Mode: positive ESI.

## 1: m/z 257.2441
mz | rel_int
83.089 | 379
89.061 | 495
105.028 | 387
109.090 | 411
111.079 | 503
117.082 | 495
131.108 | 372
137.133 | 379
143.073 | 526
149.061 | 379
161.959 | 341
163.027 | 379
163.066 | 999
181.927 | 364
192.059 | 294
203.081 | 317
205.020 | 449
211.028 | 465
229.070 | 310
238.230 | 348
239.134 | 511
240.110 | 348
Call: No formula scored well. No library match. RT = 1.1 min

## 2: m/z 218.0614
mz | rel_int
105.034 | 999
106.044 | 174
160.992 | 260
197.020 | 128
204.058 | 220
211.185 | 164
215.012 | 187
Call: Candidate ion formulas, none certain: C12H9FNO2+ (53% of fragment height); C12H12NOS+ (54% of fragment height). The first would be C12H8FNO2 as [M+H]+. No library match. RT = 4.1 min

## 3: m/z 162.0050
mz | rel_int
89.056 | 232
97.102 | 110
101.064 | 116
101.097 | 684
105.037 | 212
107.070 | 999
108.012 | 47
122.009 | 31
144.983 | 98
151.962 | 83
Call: No formula scored well. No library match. RT = 2.9 min

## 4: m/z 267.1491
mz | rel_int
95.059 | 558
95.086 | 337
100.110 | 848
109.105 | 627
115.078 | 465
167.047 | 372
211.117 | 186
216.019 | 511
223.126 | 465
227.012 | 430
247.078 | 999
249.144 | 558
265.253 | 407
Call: Low-mass fragments fit 100.110 C6H14N+, 95.086 C7H11+. No formula scored well. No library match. RT = 3.5 min

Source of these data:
Mass spectrometer: maXis
Method: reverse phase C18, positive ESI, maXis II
Run type: blank
Dataset: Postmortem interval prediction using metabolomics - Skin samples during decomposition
